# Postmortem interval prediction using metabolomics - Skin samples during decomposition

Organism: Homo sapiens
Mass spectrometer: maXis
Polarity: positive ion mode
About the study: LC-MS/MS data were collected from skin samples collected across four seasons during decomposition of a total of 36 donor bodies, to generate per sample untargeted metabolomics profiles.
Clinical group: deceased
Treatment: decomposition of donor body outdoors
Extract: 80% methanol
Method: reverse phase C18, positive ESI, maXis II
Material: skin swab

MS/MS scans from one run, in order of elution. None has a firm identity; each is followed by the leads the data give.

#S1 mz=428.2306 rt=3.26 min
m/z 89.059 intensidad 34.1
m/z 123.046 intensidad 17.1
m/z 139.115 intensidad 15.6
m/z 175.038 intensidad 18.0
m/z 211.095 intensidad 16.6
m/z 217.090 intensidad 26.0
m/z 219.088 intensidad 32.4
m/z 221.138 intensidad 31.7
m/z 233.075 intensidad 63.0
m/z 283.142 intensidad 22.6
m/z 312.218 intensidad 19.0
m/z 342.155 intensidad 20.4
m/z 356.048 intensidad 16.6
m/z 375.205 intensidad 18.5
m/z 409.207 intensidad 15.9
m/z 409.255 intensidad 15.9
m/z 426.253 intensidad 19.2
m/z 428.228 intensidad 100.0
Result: Fragments with one fitting formula: 89.059 C4H9O2+. Often a marker: 89.059 (polyethylene glycol unit); isomers are possible.

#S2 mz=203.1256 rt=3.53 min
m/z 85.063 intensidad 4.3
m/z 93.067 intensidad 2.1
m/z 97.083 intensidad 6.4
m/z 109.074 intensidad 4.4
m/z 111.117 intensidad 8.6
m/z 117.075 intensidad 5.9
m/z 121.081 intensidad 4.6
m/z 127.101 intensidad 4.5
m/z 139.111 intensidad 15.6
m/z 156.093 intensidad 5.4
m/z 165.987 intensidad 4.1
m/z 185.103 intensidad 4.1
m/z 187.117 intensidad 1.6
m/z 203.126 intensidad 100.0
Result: The ion is C10H19O4+. This scan alone may not settle the call.

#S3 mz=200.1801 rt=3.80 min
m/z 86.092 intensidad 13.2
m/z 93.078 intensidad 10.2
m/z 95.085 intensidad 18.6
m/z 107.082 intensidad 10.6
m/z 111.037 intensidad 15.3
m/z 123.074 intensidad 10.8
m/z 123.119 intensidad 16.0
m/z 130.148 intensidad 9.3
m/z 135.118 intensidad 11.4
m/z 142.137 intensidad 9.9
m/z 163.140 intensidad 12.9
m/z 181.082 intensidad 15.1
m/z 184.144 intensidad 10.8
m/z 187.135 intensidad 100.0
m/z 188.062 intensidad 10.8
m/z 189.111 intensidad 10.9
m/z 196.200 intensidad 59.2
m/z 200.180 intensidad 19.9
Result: Unknown.

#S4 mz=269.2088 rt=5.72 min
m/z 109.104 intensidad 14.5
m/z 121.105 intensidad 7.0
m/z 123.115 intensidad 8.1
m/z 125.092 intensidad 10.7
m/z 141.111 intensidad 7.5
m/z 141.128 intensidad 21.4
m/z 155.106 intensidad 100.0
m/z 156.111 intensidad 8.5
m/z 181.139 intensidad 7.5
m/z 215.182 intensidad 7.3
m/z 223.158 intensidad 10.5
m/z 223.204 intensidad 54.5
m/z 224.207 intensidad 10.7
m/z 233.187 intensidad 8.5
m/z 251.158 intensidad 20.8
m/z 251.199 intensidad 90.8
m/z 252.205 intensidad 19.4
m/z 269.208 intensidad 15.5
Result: The ion is C16H29O3+. This scan alone may not settle the call. Confidence 0.94.
Candidates for C16H28O3 [M+H]+, with the chance of each: NP45, CC1(C)CCCC2(C)C1CCC(C)(O)C2CC(=O)O 0.11; other 0.89

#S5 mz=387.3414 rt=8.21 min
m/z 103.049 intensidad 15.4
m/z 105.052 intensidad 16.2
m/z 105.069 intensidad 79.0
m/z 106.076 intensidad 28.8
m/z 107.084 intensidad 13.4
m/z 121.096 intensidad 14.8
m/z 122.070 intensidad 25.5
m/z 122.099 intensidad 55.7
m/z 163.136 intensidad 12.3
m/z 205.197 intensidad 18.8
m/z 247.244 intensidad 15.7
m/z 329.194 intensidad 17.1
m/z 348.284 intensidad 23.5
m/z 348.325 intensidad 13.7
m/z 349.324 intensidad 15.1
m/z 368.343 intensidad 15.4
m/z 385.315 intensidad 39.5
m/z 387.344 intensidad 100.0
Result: Fragments with one fitting formula: 121.096 C4H13N2O2+, 103.049 C3H7N2O2+.

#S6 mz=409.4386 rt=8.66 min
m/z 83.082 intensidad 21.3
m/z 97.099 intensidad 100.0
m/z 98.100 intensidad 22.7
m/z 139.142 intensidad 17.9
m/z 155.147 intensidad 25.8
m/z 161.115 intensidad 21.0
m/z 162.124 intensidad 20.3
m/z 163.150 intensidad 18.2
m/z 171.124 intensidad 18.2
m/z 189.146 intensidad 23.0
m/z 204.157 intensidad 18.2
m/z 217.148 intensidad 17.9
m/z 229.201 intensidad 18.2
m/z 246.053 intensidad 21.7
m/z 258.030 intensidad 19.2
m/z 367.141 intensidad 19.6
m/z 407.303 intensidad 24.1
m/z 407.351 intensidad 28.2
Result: Fragments with one fitting formula: 163.150 C12H19+, 97.099 C7H13+.

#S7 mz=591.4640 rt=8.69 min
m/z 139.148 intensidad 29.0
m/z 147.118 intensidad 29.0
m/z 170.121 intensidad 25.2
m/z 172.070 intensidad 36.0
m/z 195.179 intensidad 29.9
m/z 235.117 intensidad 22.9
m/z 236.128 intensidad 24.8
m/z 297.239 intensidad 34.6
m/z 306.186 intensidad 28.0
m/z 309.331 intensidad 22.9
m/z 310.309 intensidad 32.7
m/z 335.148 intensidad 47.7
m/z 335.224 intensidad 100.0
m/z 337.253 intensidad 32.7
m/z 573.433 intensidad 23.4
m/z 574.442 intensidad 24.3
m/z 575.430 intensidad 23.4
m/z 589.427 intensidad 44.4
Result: Losses from the precursor: NH3 to 574.442. Fragments with one fitting formula: 172.070 C6H10N3O3+, 139.148 C10H19+.
